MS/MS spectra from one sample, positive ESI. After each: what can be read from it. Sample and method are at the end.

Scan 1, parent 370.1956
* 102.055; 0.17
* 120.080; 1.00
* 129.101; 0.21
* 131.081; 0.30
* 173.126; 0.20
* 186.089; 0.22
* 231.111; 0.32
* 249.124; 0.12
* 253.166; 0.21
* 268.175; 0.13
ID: Fragments with one fitting formula: 131.081 C5H11N2O2+, 102.055 C4H8NO2+. Candidate ion formulas, none certain: C17H28N3O6+ (score 0.17, explains 83%). tR 157 s.

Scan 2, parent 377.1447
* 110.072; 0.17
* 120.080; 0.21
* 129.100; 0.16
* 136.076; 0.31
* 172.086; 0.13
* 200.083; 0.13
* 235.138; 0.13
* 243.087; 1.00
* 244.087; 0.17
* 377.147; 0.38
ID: [M+H]+ of C17H20N4O6, probably Riboflavin, Cc1cc2nc3c(=O)[nH]c(=O)nc-3n(CC(O)C(O)C(O)CO)c2cc1C. Likely class: Pteridines and derivatives. (p = 0.76). tR 169 s.
Candidates for C17H20N4O6 [M+H]+, with the chance of each: Riboflavin, Cc1cc2nc3c(=O)[nH]c(=O)nc-3n(CC(O)C(O)C(O)CO)c2cc1C, p=0.76 | Cc1cc2nc(-c3nnco3)c(=O)n(CC(O)C(O)C(O)CO)c2cc1C, p=0.06 | Cc1cc2nc3[nH]c(=O)n(CC(O)C(O)C(O)CO)c(=O)c3nc2cc1C, p=0.05 | Cc1cccc2c1nc1c(=O)n(C)c(=O)nc-1n2CC(O)C(O)C(O)CO, p=0.03 | other, p=0.10
Peaks: 377.147: C17H21N4O6+ precursor | 200.083: C13H12O2+• | 172.086: C10H10N3+ | 136.076: C8H10NO+ | 110.072: C5H8N3+

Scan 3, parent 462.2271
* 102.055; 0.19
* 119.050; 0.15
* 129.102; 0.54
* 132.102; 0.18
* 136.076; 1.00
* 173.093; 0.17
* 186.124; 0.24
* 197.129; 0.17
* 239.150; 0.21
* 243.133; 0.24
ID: Fragments with one fitting formula: 136.076 C8H10NO+, 102.055 C4H8NO2+. Possible markers: 136.076 (tyrosine immonium). tR 183 s.

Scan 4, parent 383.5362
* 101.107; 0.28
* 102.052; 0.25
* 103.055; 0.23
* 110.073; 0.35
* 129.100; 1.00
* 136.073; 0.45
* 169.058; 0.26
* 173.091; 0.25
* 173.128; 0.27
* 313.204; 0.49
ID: Fragments with one fitting formula: 173.091 C7H13N2O3+, 103.055 C8H7+, 101.107 C5H13N2+. tR 141 s.

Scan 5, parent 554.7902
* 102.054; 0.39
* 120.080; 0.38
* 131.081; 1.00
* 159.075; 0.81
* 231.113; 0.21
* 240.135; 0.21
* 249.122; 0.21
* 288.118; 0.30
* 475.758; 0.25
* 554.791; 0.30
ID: Fragments with one fitting formula: 131.081 C5H11N2O2+, 102.054 C4H8NO2+. tR 156 s.

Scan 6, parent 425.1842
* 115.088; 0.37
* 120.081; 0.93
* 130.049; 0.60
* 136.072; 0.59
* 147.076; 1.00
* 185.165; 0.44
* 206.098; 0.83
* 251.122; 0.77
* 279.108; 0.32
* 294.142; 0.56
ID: Fragments with one fitting formula: 147.076 C5H11N2O3+, 130.049 C5H8NO3+. tR 111 s.

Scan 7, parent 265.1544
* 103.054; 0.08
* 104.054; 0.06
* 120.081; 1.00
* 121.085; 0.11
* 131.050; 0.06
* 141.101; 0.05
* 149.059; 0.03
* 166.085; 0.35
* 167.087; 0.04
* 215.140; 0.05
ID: [M+H]+ of C14H20N2O3; a weak lead is 2-(5-aminopentanoylamino)-3-phenylpropanoic acid, NCCCCC(=O)NC(Cc1ccccc1)C(=O)O or something close to it. Likely class: Carboxylic acids and derivatives. (p = 0.51). tR 120 s.
Candidates for C14H20N2O3 [M+H]+, with the chance of each: 2-(5-aminopentanoylamino)-3-phenylpropanoic acid, NCCCCC(=O)NC(Cc1ccccc1)C(=O)O, p=0.23 | 2-(4-aminopentanoylamino)-3-phenylpropanoic acid, CC(N)CCC(=O)NC(Cc1ccccc1)C(=O)O, p=0.11 | 2-[(4-amino-2-methylbutanoyl)amino]-3-phenylpropanoic acid, CC(CCN)C(=O)NC(Cc1ccccc1)C(=O)O, p=0.04 | other, p=0.62
Peaks: 215.140: C10H19N2O3+ (loss of C4H2) | 166.085: C9H12NO2+ (loss of C5H9NO) | 131.050: C9H7O+ (loss of C5H14N2O2) | 103.054: C8H7+ (loss of C6H14N2O3)

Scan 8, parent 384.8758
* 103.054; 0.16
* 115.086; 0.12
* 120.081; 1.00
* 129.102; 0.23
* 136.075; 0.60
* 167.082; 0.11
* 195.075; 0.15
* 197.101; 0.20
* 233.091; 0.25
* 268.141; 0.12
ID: Fragments with one fitting formula: 115.086 C5H11N2O+, 103.054 C8H7+. tR 175 s.

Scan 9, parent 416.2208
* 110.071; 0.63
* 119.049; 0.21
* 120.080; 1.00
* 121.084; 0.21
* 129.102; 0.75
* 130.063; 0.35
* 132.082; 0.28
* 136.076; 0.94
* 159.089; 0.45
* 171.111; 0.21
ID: Fragments with one fitting formula: 136.076 C8H10NO+. Possible markers: 136.076 (tyrosine immonium). tR 186 s.

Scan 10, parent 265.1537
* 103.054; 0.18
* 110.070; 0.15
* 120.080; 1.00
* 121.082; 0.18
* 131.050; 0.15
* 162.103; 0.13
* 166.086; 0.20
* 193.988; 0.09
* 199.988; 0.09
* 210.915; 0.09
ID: Ion C14H21N2O3+, likely [M+H]+ of C14H20N2O3; structure open. Likely class: Carboxylic acids and derivatives. (p = 0.87). tR 135 s.
Peaks: 166.086: C9H12NO2+ (loss of C5H9NO) | 103.054: C8H7+ (loss of C6H14N2O3)

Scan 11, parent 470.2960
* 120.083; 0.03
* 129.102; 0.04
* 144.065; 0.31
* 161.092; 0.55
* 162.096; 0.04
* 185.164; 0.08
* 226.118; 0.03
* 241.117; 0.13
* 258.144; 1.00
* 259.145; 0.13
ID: Fragments with one fitting formula: 161.092 C6H13N2O3+, 144.065 C6H10NO3+. tR 156 s.

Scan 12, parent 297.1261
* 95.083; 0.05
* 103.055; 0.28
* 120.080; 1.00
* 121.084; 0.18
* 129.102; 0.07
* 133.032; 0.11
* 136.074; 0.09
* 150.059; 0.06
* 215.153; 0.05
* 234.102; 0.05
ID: [M+H]+ of C14H20N2O3S; probably H-Phe-Met-OH, CSCCC(NC(=O)C(N)Cc1ccccc1)C(=O)O or a near isomer. (p = 0.78). tR 151 s.
Candidates for C14H20N2O3S [M+H]+, with the chance of each: H-Phe-Met-OH, CSCCC(NC(=O)C(N)Cc1ccccc1)C(=O)O, p=0.78 | other, p=0.22
Peaks: 215.153: C14H19N2+ (loss of H2O3S) | 150.059: C5H12NO2S+ (loss of C9H9NO) | 133.032: C5H9O2S+ (loss of C9H12N2O) | 103.055: C8H7+ (loss of C6H14N2O3S)

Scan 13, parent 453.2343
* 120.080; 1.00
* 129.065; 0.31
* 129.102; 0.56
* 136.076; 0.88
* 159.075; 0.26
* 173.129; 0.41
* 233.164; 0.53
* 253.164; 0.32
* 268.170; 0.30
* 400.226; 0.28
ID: Fragments with one fitting formula: 136.076 C8H10NO+, 129.065 C5H9N2O2+. Possible markers: 136.076 (tyrosine immonium). tR 147 s.

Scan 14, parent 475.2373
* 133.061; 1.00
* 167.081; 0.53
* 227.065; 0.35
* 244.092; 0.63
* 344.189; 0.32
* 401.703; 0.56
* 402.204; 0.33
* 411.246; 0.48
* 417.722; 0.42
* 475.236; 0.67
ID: Unknown. tR 165 s.

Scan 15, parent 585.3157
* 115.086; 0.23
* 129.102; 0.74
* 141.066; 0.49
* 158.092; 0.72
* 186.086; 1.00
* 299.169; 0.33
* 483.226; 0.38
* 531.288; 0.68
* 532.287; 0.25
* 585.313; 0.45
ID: Fragments with one fitting formula: 141.066 C6H9N2O2+, 115.086 C5H11N2O+. tR 149 s.

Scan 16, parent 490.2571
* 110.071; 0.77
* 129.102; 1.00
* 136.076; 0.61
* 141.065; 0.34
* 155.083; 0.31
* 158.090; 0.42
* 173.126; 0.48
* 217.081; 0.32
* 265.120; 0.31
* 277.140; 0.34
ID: Fragments with one fitting formula: 141.065 C6H9N2O2+, 110.071 C5H8N3+. Possible markers: 110.071 (histidine immonium). tR 172 s.

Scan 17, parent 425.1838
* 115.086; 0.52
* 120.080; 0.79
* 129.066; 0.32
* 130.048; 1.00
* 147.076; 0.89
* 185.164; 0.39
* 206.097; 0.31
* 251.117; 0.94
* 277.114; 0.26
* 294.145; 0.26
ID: Ion formula probably C19H29N4O5S+. (p = 0.59). tR 106 s.
Candidates for C19H28N4O5S [M+H]+, with the chance of each: Met-Phe-Gln, CSCCC(N)C(=O)NC(Cc1ccccc1)C(=O)NC(CCC(N)=O)C(=O)O, p=0.23 | Phe-Met-Gln, CSCCC(NC(=O)C(N)Cc1ccccc1)C(=O)NC(CCC(N)=O)C(=O)O, p=0.09 | other, p=0.68
Peaks: 294.145: C14H20N3O4+ (loss of C5H9NOS) | 277.114: C15H19NO2S+• | 206.097: C15H12N+ | 185.164: C10H21N2O+ | 147.076: C5H11N2O3+ | 129.066: C5H9N2O2+ | 115.086: C5H11N2O+

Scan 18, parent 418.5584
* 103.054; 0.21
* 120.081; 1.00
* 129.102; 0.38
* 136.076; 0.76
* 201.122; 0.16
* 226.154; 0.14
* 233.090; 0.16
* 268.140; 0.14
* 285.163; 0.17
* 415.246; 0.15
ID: Fragments with one fitting formula: 103.054 C8H7+. tR 183 s.

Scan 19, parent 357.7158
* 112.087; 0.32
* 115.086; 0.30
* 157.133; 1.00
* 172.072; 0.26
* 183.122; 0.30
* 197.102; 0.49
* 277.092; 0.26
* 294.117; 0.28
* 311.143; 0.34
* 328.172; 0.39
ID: Fragments with one fitting formula: 115.086 C5H11N2O+. tR 165 s.

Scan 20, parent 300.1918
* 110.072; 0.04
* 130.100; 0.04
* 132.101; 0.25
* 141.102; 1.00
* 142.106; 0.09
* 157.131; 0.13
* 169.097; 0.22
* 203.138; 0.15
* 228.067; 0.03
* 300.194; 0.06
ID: Ion C14H26N3O4+, likely [M+H]+ of C14H25N3O4; structure open. (p = 0.80). tR 103 s.
Candidates for C14H25N3O4 [M+H]+, with the chance of each: Pro-Ala-Ile, CCC(C)C(NC(=O)C(C)NC(=O)C1CCCN1)C(=O)O, p=0.23 | other, p=0.77
Peaks: 300.194: C14H26N3O4+ precursor | 203.138: C9H19N2O3+ (loss of C5H7NO) | 169.097: C8H13N2O2+ (loss of C6H13NO2) | 141.102: C7H13N2O+ (loss of C7H13NO3) | 132.101: C6H14NO2+ (loss of C8H12N2O2) | 110.072: C5H8N3+ (loss of C9H18O4)

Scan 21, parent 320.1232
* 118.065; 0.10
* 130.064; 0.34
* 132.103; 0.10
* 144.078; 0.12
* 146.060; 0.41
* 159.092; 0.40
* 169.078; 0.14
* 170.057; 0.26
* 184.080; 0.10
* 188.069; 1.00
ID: [M+H]+ of C15H17N3O5; a weak lead is aspartyltryptophan, NC(CC(=O)O)C(=O)NC(Cc1c[nH]c2ccccc12)C(=O)O or something close to it. Likely class: Carboxylic acids and derivatives. (p = 0.51). tR 111 s.
Candidates for C15H17N3O5 [M+H]+, with the chance of each: aspartyltryptophan, NC(CC(=O)O)C(=O)NC(Cc1c[nH]c2ccccc12)C(=O)O, p=0.36 | NC(CC(=O)NC(Cc1c[nH]c2ccccc12)C(=O)O)C(=O)O, p=0.05 | 2,5-diamino-3-(1H-indol-3-yl)-4-oxoheptanedioic acid, NC(CC(=O)O)C(=O)C(c1c[nH]c2ccccc12)C(N)C(=O)O, p=0.03 | other, p=0.56
Peaks: 188.069: C11H10NO2+ (loss of C4H8N2O3) | 170.057: C8H10O4+• | 159.092: C10H11N2+ (loss of C5H7NO5) | 146.060: C9H8NO+ (loss of C6H10N2O4) | 130.064: C9H8N+ (loss of C6H10N2O5) | 118.065: C8H8N+

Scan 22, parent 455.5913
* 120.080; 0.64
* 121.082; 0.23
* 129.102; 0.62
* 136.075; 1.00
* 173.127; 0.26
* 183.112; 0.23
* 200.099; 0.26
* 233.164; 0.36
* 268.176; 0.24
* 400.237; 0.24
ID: Unassigned. tR 146 s.

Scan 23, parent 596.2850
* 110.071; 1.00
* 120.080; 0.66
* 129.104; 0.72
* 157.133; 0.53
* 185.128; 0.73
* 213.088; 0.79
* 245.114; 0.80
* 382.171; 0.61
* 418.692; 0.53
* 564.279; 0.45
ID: No confident match or formula. tR 186 s.

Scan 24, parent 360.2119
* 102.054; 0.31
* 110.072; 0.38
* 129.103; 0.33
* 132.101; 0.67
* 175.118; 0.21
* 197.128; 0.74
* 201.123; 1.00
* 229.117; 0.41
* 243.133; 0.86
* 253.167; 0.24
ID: [M+H]+ of C16H29N3O6; a weak lead is Leu-Glu-Val, CC(C)CC(N)C(=O)NC(CCC(=O)O)C(=O)NC(C(=O)O)C(C)C or something close to it. (p = 0.51). tR 180 s.
Candidates for C16H29N3O6 [M+H]+, with the chance of each: Val-Glu-Leu, CC(C)CC(NC(=O)C(CCC(=O)O)NC(=O)C(N)C(C)C)C(=O)O, p=0.06 | Val-Glu-Ile, CCC(C)C(NC(=O)C(CCC(=O)O)NC(=O)C(N)C(C)C)C(=O)O, p=0.05 | Glu-Val-Leu, CC(C)CC(NC(=O)C(NC(=O)C(N)CCC(=O)O)C(C)C)C(=O)O, p=0.04 | Leu-Glu-Val, CC(C)CC(N)C(=O)NC(CCC(=O)O)C(=O)NC(C(=O)O)C(C)C, p=0.03 | other, p=0.82
Peaks: 253.167: C14H23NO3+• | 243.133: C11H19N2O4+ (loss of C5H11NO2) | 229.117: C10H17N2O4+ (loss of C6H13NO2) | 201.123: C9H17N2O3+ (loss of C7H13NO3) | 197.128: C10H17N2O2+ (loss of C6H13NO4) | 132.101: C6H14NO2+ | 110.072: C5H8N3+ | 102.054: C4H8NO2+

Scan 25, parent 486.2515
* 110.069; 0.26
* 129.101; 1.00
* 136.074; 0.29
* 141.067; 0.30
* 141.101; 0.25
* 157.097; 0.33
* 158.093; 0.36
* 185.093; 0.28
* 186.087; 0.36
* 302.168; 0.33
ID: No confident match or formula. tR 182 s.

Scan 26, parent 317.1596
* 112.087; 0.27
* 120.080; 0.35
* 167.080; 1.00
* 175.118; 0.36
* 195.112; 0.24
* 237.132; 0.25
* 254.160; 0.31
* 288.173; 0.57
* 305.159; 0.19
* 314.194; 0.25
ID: Unknown. tR 166 s.

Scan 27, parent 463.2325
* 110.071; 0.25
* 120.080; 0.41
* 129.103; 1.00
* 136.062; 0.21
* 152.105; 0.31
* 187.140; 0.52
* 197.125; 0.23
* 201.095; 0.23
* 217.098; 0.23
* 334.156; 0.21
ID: Unassigned. tR 106 s.

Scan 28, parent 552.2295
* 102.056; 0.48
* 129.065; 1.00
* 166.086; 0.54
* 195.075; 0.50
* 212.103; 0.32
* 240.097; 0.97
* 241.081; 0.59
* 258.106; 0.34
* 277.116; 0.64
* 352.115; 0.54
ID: Fragments with one fitting formula: 102.056 C4H8NO2+. tR 109 s.

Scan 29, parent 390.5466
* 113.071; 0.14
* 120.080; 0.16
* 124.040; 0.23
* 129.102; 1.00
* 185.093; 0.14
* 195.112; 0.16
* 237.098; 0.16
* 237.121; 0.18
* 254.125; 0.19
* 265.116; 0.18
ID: Fragments with one fitting formula: 124.040 C6H6NO2+, 113.071 C5H9N2O+. tR 149 s.

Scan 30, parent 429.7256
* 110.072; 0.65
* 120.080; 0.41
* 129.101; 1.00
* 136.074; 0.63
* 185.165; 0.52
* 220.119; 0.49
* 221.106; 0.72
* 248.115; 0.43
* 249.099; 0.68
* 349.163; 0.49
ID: Unassigned. tR 144 s.

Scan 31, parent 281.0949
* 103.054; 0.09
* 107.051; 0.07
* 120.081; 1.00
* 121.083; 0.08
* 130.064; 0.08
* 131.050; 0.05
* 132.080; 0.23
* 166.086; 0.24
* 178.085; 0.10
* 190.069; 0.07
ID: [M+H]+ of C13H16N2O3S; probably 3-phenyl-2-(1,3-thiazolidine-4-carbonylamino)propanoic acid, O=C(O)C(Cc1ccccc1)NC(=O)C1CSCN1 or a near isomer. Likely class: Carboxylic acids and derivatives. (p = 0.70). tR 167 s.
Candidates for C13H16N2O3S [M+H]+, with the chance of each: 3-phenyl-2-(1,3-thiazolidine-4-carbonylamino)propanoic acid, O=C(O)C(Cc1ccccc1)NC(=O)C1CSCN1, p=0.70 | other, p=0.30
Peaks: 190.069: C11H12NS+ (loss of C2H5NO3) | 178.085: C10H12NO2+ (loss of C3H5NOS) | 166.086: C9H12NO2+ (loss of C4H5NOS) | 132.080: C9H10N+ (loss of C4H7NO3S) | 131.050: C9H7O+ (loss of C4H10N2O2S) | 130.064: C9H8N+ (loss of C4H9NO3S) | 103.054: C8H7+ (loss of C5H10N2O3S)

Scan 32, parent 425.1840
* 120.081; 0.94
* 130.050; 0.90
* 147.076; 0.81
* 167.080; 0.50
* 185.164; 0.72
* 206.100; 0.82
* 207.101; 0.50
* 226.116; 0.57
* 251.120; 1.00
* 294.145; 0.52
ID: Fragments with one fitting formula: 147.076 C5H11N2O3+, 130.050 C5H8NO3+. tR 108 s.

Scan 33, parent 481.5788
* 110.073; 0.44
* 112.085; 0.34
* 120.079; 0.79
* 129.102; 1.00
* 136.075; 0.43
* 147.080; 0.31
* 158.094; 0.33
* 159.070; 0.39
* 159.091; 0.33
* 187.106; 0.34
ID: Unassigned. tR 163 s.

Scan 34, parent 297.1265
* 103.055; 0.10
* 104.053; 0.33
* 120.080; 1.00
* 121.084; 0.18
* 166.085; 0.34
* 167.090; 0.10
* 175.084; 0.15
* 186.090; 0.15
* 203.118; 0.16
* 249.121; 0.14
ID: [M+H]+ of C14H20N2O3S; probably H-Met-Phe-OH, CSCCC(N)C(=O)NC(Cc1ccccc1)C(=O)O or a near isomer. Likely class: Carboxylic acids and derivatives. (p = 0.79). tR 176 s.
Candidates for C14H20N2O3S [M+H]+, with the chance of each: H-Met-Phe-OH, CSCCC(N)C(=O)NC(Cc1ccccc1)C(=O)O, p=0.45 | other, p=0.55
Peaks: 249.121: C13H17N2O3+ (loss of CH4S) | 203.118: C12H15N2O+ (loss of C2H6O2S) | 186.090: C12H12NO+ (loss of C2H9NO2S) | 166.085: C9H12NO2+ (loss of C5H9NOS) | 104.053: C4H10NS+ (loss of C10H11NO3) | 103.055: C8H7+ (loss of C6H14N2O3S)

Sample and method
Organism: Mus musculus
Mass spectrometer: maXis
Preparation in this study: Aqueous and organic extraction fractions; LC-MS on a Bruker maXis QTOF.
Sample metadata: extract: aqueous
Project: Mouse dataset
Keywords: Mouse
Accession: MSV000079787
